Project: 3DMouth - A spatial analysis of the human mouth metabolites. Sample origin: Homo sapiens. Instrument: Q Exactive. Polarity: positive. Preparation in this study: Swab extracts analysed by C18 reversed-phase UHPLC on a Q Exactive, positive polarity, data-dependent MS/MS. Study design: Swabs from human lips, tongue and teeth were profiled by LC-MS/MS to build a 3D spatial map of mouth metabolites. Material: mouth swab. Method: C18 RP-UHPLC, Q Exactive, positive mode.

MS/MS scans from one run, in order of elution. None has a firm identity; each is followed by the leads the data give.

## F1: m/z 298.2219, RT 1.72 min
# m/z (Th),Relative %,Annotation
83.087,3,
87.045,23,
88.041,6,
89.060,68,C4H9O2+
103.039,39,C4H7O3+ (C9H25NO3 lost)
103.076,84,C5H11O2+ (C8H21NO4 lost)
106.066,5,
107.071,4,
109.077,19,
117.056,16,
121.087,3,
123.093,31,
131.071,4,C6H11O3+ (C7H21NO3 lost)
133.086,58,
136.063,3,
147.102,28,C7H15O3+ (C6H17NO3 lost)
149.071,25,
150.075,4,
151.088,13,
156.139,9,C9H18NO+ (C4H14O5 lost)
165.116,3,
177.114,7,
193.101,13,
253.139,9,
253.164,100,C11H25O6+ (C2H7N lost)
254.172,13,
263.091,4,
263.116,14,
274.919,3,
283.179,4,
298.221,24,precursor
Assignment: Best ion formula, uncertain: C13H32NO6+.

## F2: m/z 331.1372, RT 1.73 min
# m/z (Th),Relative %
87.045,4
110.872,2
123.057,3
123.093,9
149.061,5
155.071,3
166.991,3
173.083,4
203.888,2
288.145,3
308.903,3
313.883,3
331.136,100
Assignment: Best ion formula, uncertain: C13H24NaO8+. This ion alone may not settle the call.

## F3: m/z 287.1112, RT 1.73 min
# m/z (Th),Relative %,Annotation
90.978,1,
123.093,1,
139.088,3,
200.043,42,C8H7N3NaO2+ (C4H9NO lost)
201.049,3,
237.910,1,
263.909,3,
270.088,1,
287.111,100,precursor
Assignment: C12H16N4NaO3+; most likely C12H16N4O3 as [M+Na]+. No structure assigned. This ion alone may not settle the call.

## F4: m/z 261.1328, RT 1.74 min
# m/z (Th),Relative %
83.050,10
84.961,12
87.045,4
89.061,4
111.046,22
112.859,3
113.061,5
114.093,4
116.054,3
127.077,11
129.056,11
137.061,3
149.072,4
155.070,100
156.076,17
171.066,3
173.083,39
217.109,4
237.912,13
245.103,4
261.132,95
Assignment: Probably not a sample metabolite as such: magnesium adduct ion, MgC12H19N3O2+.

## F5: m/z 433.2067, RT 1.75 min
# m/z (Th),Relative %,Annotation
83.050,7,C5H7O+
111.044,15,C6H7O2+
127.075,5,C7H11O2+
129.055,4,C6H9O3+
155.070,100,
156.073,10,
173.081,21,
217.107,15,C10H17O5+
389.180,8,C18H29O9+ (C2H4O lost)
433.206,31,precursor
Assignment: Tentatively 1,4,7,14,17,20-hexaoxacyclohexacosane-8,13,21,26-tetrone, O=C1CCCCC(=O)OCCOCCOC(=O)CCCCC(=O)OCCOCCO1 (C20H32O10, [M+H]+). Class: Carboxylic acids and derivatives.
Ranked candidates for C20H32O10 [M+H]+: 1,4,7,14,17,20-hexaoxacyclohexacosane-8,13,21,26-tetrone, O=C1CCCCC(=O)OCCOCCOC(=O)CCCCC(=O)OCCOCCO1 (0.67); other (0.33)

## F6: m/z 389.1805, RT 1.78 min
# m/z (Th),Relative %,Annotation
83.050,8,C5H7O+
111.046,21,
127.076,5,C7H11O2+
129.055,5,C6H9O3+
149.023,90,C8H5O3+
155.070,100,
156.076,11,
167.036,10,
173.081,32,
174.087,4,
217.107,17,C10H17O5+ (C8H12O4 lost)
261.138,4,
345.155,6,C16H25O8+ (C2H4O lost)
389.181,43,precursor
Assignment: Tentatively 1,4,7,14,17-pentaoxacyclotricosane-8,13,18,23-tetrone, O=C1CCCCC(=O)OCCOC(=O)CCCCC(=O)OCCOCCO1 (C18H28O9, [M+H]+).
Ranked candidates for C18H28O9 [M+H]+: 1,4,7,14,17-pentaoxacyclotricosane-8,13,18,23-tetrone, O=C1CCCCC(=O)OCCOC(=O)CCCCC(=O)OCCOCCO1 (0.65); other (0.35)

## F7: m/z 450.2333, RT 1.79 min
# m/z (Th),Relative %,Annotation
111.046,13,
155.070,97,
156.076,10,
173.081,21,
217.110,19,C13H15NO2+•
389.180,13,C18H29O9+ (C2H7NO lost)
433.151,4,
433.207,100,C20H33O10+ (NH3 lost)
434.210,24,
Assignment: [M+NH4]+ of C20H32O10, probably 1,4,7,14,17,20-hexaoxacyclohexacosane-8,13,21,26-tetrone, O=C1CCCCC(=O)OCCOCCOC(=O)CCCCC(=O)OCCOCCO1. Class: Carboxylic acids and derivatives.
Ranked candidates for C20H32O10 [M+NH4]+: 1,4,7,14,17,20-hexaoxacyclohexacosane-8,13,21,26-tetrone, O=C1CCCCC(=O)OCCOCCOC(=O)CCCCC(=O)OCCOCCO1 (0.74); other (0.26)

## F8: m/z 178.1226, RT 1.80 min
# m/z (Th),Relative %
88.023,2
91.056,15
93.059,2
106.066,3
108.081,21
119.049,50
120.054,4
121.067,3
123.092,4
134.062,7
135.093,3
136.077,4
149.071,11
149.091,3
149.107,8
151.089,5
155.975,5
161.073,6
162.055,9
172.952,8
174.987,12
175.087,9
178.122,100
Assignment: Composition C11H16NO+; not identified further.

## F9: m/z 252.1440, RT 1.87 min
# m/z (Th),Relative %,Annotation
83.050,6,C5H7O+ (C5H15NO5 lost)
89.060,11,C4H9O2+ (C6H13NO4 lost)
101.060,18,C5H9O2+ (C5H13NO4 lost)
103.076,7,C5H11O2+ (C5H11NO4 lost)
107.071,6,C4H11O3+ (C6H11NO3 lost)
111.044,36,C6H7O2+ (C4H15NO4 lost)
129.055,18,C6H9O3+ (C4H13NO3 lost)
147.065,7,C6H11O4+ (C4H11NO2 lost)
149.071,4,
155.070,39,
156.074,3,
163.028,9,
173.081,92,
174.084,8,
192.076,17,
199.096,7,C10H15O4+ (2 H2O + NH3 lost)
217.107,100,C10H17O5+ (H2O + NH3 lost)
218.056,4,
218.110,14,
235.082,7,
Assignment: Tentatively 6-[2-(2-hydroxyethoxy)ethoxy]-6-oxohexanoic acid, O=C(O)CCCCC(=O)OCCOCCO or a related isomer (C10H18O6, [M+NH4]+).
Ranked candidates for C10H18O6 [M+NH4]+: 6-[2-(2-hydroxyethoxy)ethoxy]-6-oxohexanoic acid, O=C(O)CCCCC(=O)OCCOCCO (0.41); bis(2-hydroxyethyl) hexanedioate, O=C(CCCCC(=O)OCCO)OCCO (0.22); bis(2-hydroxyethyl) 3-methylpentanedioate, CC(CC(=O)OCCO)CC(=O)OCCO (0.04); other (0.33)

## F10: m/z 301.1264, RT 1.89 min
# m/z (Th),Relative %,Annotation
136.063,2,
155.072,2,
177.067,1,
190.992,4,
214.058,37,C9H9N3NaO2+ (C4H9NO lost)
215.065,4,
301.126,100,precursor
Assignment: C13H18N4NaO3+; most likely C13H18N4O3 as [M+Na]+. No structure assigned. This ion alone may not settle the call.

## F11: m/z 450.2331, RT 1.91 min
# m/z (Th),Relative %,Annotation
83.050,5,C5H7O+
111.044,12,C6H7O2+
127.077,3,
129.056,3,
155.070,100,
156.076,10,
173.081,23,
174.086,4,
217.107,16,C10H17O5+
261.137,3,
389.180,12,C18H29O9+ (C2H7NO lost)
433.150,4,
433.206,85,C20H33O10+ (NH3 lost)
434.210,25,
435.221,3,
Assignment: [M+NH4]+ of C20H32O10, probably 1,4,7,14,17,20-hexaoxacyclohexacosane-8,13,21,26-tetrone, O=C1CCCCC(=O)OCCOCCOC(=O)CCCCC(=O)OCCOCCO1.
Ranked candidates for C20H32O10 [M+NH4]+: 1,4,7,14,17,20-hexaoxacyclohexacosane-8,13,21,26-tetrone, O=C1CCCCC(=O)OCCOCCOC(=O)CCCCC(=O)OCCOCCO1 (0.74); other (0.26)

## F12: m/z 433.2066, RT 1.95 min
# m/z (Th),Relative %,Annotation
83.050,7,C5H7O+
111.044,15,C6H7O2+
127.075,5,C7H11O2+
129.055,4,C6H9O3+
155.070,100,
156.073,10,
173.081,22,
217.107,15,C10H17O5+
389.180,8,C18H29O9+ (C2H4O lost)
433.206,32,precursor
Assignment: Tentatively 1,4,7,14,17,20-hexaoxacyclohexacosane-8,13,21,26-tetrone, O=C1CCCCC(=O)OCCOCCOC(=O)CCCCC(=O)OCCOCCO1 (C20H32O10, [M+H]+). Class: Carboxylic acids and derivatives.
Ranked candidates for C20H32O10 [M+H]+: 1,4,7,14,17,20-hexaoxacyclohexacosane-8,13,21,26-tetrone, O=C1CCCCC(=O)OCCOCCOC(=O)CCCCC(=O)OCCOCCO1 (0.67); other (0.33)

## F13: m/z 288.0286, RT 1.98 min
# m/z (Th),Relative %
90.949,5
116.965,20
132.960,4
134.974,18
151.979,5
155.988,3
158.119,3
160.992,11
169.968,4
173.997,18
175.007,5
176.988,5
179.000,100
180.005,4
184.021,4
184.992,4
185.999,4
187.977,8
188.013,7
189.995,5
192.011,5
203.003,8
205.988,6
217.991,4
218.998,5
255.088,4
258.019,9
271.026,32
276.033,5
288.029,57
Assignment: Probably not a sample metabolite as such: iron adduct ion, FeC10H16O6+.

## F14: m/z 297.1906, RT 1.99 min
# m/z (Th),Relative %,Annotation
87.045,4,C4H7O2+
89.060,83,C4H9O2+
90.064,4,
103.076,100,C5H11O2+ (C8H18O5 lost)
104.079,7,
107.071,6,C4H11O3+ (C9H18O4 lost)
123.092,15,
133.086,36,
147.102,16,C7H15O3+ (C6H14O4 lost)
149.071,12,
151.086,6,
175.086,5,
177.112,5,C8H17O4+ (C5H12O3 lost)
192.076,3,
193.097,19,
237.123,4,
253.055,7,
297.190,4,precursor
Assignment: Tentatively hexaethylene glycol monomethyl ether, COCCOCCOCCOCCOCCOCCO or a related isomer (C13H28O7, [M+H]+). Class: Organooxygen compounds.
Ranked candidates for C13H28O7 [M+H]+: hexaethylene glycol monomethyl ether, COCCOCCOCCOCCOCCOCCO (0.45); other (0.55)

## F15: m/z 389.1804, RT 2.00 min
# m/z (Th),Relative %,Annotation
83.050,7,C5H7O+
89.060,37,C4H9O2+
90.064,4,
101.061,4,
111.044,17,C6H7O2+
127.077,5,
129.056,6,
133.086,26,
134.091,4,
149.023,89,C8H5O3+
151.089,4,
155.070,100,
156.074,10,
167.034,11,C8H7O4+
173.081,33,
174.086,3,
177.115,7,
217.107,18,C10H17O5+ (C8H12O4 lost)
218.114,3,
261.137,4,
345.156,5,C16H25O8+ (C2H4O lost)
371.227,8,
389.181,39,precursor
Assignment: Tentatively 1,4,7,14,17-pentaoxacyclotricosane-8,13,18,23-tetrone, O=C1CCCCC(=O)OCCOC(=O)CCCCC(=O)OCCOCCO1 (C18H28O9, [M+H]+). A better scan would help confirm this.
Ranked candidates for C18H28O9 [M+H]+: 1,4,7,14,17-pentaoxacyclotricosane-8,13,18,23-tetrone, O=C1CCCCC(=O)OCCOC(=O)CCCCC(=O)OCCOCCO1 (0.59); other (0.41)

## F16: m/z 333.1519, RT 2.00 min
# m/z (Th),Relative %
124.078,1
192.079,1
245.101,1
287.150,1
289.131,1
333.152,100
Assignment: Best ion formula, uncertain: C13H26NaO8+. A better scan would help confirm this.
